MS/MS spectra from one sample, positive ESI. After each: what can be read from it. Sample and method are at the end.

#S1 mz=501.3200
abundant, over 20%: 501.3189, 89.0598, 133.0860, 71.0859, 279.1556, 121.0648, 95.0855, 81.0701, 85.1013
less abundant, 5 to 20%: 359.2070, 291.2320, 93.0701, 165.0919, 109.1014, 107.0855, 57.0705, 177.1121, 69.0703, 177.0546, 99.0803, 485.3481, 125.0960
Assignment: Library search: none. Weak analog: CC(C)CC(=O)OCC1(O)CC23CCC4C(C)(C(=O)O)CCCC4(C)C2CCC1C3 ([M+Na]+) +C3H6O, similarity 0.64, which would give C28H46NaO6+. No formula scored well. Low-mass fragments fit 109.1014 C8H13+, 107.0855 C8H11+, 95.0855 C7H11+, 93.0701 C7H9+, 89.0598 C4H9O2+, 85.1013 C6H13+, 81.0701 C6H9+, 71.0859 C5H11+, 69.0703 C5H9+, 57.0705 C4H9+. It comes off at 5.4 min.

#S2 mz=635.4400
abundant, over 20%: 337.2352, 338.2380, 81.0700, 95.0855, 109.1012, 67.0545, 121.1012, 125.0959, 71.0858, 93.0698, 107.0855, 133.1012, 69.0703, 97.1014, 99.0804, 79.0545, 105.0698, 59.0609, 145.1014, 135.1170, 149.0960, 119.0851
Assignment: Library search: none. No formula scored well. Low-mass fragments fit 145.1014 C11H13+, 135.1170 C10H15+, 119.0851 C9H11+, 109.1012 C8H13+, 107.0855 C8H11+, 105.0698 C8H9+, 97.1014 C7H13+, 95.0855 C7H11+, 93.0698 C7H9+, 81.0700 C6H9+, 79.0545 C6H7+, 71.0858 C5H11+, 69.0703 C5H9+, 67.0545 C5H7+, 59.0609 C2H7N2+. It comes off at 5.5 min.

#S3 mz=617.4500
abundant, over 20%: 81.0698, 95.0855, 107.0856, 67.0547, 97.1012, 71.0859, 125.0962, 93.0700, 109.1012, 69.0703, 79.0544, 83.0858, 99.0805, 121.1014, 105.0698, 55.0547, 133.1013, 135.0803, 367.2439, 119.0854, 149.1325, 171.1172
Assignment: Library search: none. No formula scored well. Low-mass fragments fit 171.1172 C13H15+, 149.1325 C11H17+, 119.0854 C9H11+, 109.1012 C8H13+, 107.0856 C8H11+, 105.0698 C8H9+, 97.1012 C7H13+, 95.0855 C7H11+, 93.0700 C7H9+, 83.0858 C6H11+, 81.0698 C6H9+, 79.0544 C6H7+, 71.0859 C5H11+, 69.0703 C5H9+, 67.0547 C5H7+, 55.0547 C4H7+. It comes off at 5.6 min.

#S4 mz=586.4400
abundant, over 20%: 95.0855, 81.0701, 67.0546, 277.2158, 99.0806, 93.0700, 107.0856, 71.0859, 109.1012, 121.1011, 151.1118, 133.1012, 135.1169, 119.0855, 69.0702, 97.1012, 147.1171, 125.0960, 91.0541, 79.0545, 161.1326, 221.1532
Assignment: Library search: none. Tentative formulas, best first: C31H60N3O7+ (100% of fragment height). Low-mass fragments fit 161.1326 C12H17+, 147.1171 C11H15+, 135.1169 C10H15+, 119.0855 C9H11+, 109.1012 C8H13+, 107.0856 C8H11+, 97.1012 C7H13+, 95.0855 C7H11+, 93.0700 C7H9+, 91.0541 C7H7+, 81.0701 C6H9+, 79.0545 C6H7+, 71.0859 C5H11+, 69.0702 C5H9+, 67.0546 C5H7+. It comes off at 5.2 min.

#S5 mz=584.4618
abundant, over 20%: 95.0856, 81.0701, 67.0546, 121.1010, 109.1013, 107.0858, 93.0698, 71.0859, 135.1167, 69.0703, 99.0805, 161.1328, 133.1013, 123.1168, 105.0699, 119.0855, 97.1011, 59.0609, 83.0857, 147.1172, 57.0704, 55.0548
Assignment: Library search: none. No formula scored well. Low-mass fragments fit 161.1328 C12H17+, 147.1172 C11H15+, 135.1167 C10H15+, 123.1168 C9H15+, 119.0855 C9H11+, 109.1013 C8H13+, 107.0858 C8H11+, 105.0699 C8H9+, 97.1011 C7H13+, 95.0856 C7H11+, 93.0698 C7H9+, 83.0857 C6H11+, 81.0701 C6H9+, 71.0859 C5H11+, 69.0703 C5H9+, 67.0546 C5H7+, 59.0609 C2H7N2+, 57.0704 C4H9+, 55.0548 C4H7+. It comes off at 5.6 min.

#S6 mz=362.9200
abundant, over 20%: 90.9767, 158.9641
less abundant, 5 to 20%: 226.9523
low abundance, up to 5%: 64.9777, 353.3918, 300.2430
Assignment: Reads as inorganic or metal-containing ion. Estimated probability 0.80. It comes off at 7.5 min.

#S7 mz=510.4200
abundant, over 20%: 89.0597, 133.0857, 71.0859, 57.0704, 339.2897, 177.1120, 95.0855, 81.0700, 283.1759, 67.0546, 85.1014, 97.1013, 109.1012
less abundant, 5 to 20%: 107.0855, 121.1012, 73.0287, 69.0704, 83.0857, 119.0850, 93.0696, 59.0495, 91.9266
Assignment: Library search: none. No formula scored well. Low-mass fragments fit 109.1012 C8H13+, 107.0855 C8H11+, 97.1013 C7H13+, 95.0855 C7H11+, 93.0696 C7H9+, 89.0597 C4H9O2+, 85.1014 C6H13+, 83.0857 C6H11+, 81.0700 C6H9+, 73.0287 C3H5O2+, 71.0859 C5H11+, 69.0704 C5H9+, 67.0546 C5H7+, 59.0495 C3H7O+, 57.0704 C4H9+. It comes off at 5.8 min.

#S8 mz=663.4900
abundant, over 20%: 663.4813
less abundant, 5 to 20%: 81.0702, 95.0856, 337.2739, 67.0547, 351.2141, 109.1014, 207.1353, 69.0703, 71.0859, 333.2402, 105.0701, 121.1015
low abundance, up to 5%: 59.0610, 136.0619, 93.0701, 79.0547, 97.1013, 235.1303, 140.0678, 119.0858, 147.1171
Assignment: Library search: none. No formula scored well. Low-mass fragments fit 147.1171 C11H15+, 119.0858 C9H11+, 109.1014 C8H13+, 105.0701 C8H9+, 97.1013 C7H13+, 95.0856 C7H11+, 93.0701 C7H9+, 81.0702 C6H9+, 79.0547 C6H7+, 71.0859 C5H11+, 69.0703 C5H9+, 67.0547 C5H7+, 59.0610 C2H7N2+. It comes off at 5.4 min.

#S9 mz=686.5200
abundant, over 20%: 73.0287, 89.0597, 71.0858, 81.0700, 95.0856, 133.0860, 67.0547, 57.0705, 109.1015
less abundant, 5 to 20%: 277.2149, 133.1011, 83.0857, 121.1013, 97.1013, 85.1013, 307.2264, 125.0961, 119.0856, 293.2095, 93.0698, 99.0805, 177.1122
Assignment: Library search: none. Tentative formulas, best first: C38H72NO9+ (100% of fragment height). Low-mass fragments fit 119.0856 C9H11+, 109.1015 C8H13+, 97.1013 C7H13+, 95.0856 C7H11+, 93.0698 C7H9+, 89.0597 C4H9O2+, 85.1013 C6H13+, 83.0857 C6H11+, 81.0700 C6H9+, 73.0287 C3H5O2+, 71.0858 C5H11+, 67.0547 C5H7+, 57.0705 C4H9+. It comes off at 5.6 min.

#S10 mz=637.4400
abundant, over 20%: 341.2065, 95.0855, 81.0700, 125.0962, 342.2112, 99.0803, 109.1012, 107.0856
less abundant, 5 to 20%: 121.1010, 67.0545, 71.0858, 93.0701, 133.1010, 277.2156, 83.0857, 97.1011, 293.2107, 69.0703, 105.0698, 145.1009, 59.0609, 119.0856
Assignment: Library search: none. Tentative formulas, best first: C33H66O9P+ (100% of fragment height); C35H61N2O8+ (100% of fragment height). Low-mass fragments fit 145.1009 C11H13+, 119.0856 C9H11+, 109.1012 C8H13+, 107.0856 C8H11+, 105.0698 C8H9+, 97.1011 C7H13+, 95.0855 C7H11+, 93.0701 C7H9+, 83.0857 C6H11+, 81.0700 C6H9+, 71.0858 C5H11+, 69.0703 C5H9+, 67.0545 C5H7+, 59.0609 C2H7N2+. It comes off at 5.4 min.

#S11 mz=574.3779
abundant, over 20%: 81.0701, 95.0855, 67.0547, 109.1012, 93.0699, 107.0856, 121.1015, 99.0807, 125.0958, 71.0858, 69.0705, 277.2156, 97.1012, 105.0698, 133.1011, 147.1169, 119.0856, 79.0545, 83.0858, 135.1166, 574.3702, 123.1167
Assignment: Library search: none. No formula scored well. Low-mass fragments fit 147.1169 C11H15+, 135.1166 C10H15+, 123.1167 C9H15+, 119.0856 C9H11+, 109.1012 C8H13+, 107.0856 C8H11+, 105.0698 C8H9+, 97.1012 C7H13+, 95.0855 C7H11+, 93.0699 C7H9+, 83.0858 C6H11+, 81.0701 C6H9+, 79.0545 C6H7+, 71.0858 C5H11+, 69.0705 C5H9+, 67.0547 C5H7+. It comes off at 5.2 min.

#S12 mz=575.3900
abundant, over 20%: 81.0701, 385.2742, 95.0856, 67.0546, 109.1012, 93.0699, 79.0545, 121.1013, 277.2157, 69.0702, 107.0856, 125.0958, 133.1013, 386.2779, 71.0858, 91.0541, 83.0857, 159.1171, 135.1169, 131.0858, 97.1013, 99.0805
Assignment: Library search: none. Tentative formulas, best first: C29H55N2O9+ (93% of fragment height); C32H56NaO7+ (100% of fragment height); C34H55O7+ (96% of fragment height). Low-mass fragments fit 159.1171 C12H15+, 135.1169 C10H15+, 131.0858 C10H11+, 109.1012 C8H13+, 107.0856 C8H11+, 97.1013 C7H13+, 95.0856 C7H11+, 93.0699 C7H9+, 91.0541 C7H7+, 83.0857 C6H11+, 81.0701 C6H9+, 79.0545 C6H7+, 71.0858 C5H11+, 69.0702 C5H9+, 67.0546 C5H7+. It comes off at 5.2 min.

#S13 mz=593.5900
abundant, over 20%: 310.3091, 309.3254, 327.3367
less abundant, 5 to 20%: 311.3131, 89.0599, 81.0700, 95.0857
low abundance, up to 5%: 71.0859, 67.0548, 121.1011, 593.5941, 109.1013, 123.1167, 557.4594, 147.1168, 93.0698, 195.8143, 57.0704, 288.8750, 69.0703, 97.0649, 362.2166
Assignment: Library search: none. No formula scored well. Low-mass fragments fit 95.0857 C7H11+, 89.0599 C4H9O2+, 81.0700 C6H9+. It comes off at 5.9 min.

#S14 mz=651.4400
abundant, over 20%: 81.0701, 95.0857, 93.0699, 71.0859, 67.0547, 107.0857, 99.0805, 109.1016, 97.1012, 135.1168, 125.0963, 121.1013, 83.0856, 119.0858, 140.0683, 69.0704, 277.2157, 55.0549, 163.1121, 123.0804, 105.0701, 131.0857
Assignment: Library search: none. Tentative formulas, best first: C44H59O4+ (95% of fragment height). Low-mass fragments fit 135.1168 C10H15+, 131.0857 C10H11+, 119.0858 C9H11+, 109.1016 C8H13+, 107.0857 C8H11+, 105.0701 C8H9+, 97.1012 C7H13+, 95.0857 C7H11+, 93.0699 C7H9+, 83.0856 C6H11+, 81.0701 C6H9+, 71.0859 C5H11+, 69.0704 C5H9+, 67.0547 C5H7+, 55.0549 C4H7+. It comes off at 5.3 min.

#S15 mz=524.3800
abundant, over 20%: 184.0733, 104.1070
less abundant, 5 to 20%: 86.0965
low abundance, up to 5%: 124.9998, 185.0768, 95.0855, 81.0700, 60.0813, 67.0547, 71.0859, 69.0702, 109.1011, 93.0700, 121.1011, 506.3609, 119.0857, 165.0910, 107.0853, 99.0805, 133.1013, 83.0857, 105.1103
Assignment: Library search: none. No formula scored well. Low-mass fragments fit 104.1070 C5H14NO+, 86.0965 C5H12N+. It comes off at 5.4 min.

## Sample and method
Organism or sample type: Mus musculus
Instrument: Q Exactive
Preparation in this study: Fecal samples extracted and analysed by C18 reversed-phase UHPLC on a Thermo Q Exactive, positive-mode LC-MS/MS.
Latitude and longitude as deposited: 42.06 N, 87.67 W
Time: before sleep disruption
Strain: C57BL/6N
Treatment: control (no sleep disruption)
Medium: regular chow diet
Material: feces
Method: C18 RP UHPLC, Q Exactive, positive mode
Study: ONR MouseStudy
Tags: Sleep Disruption
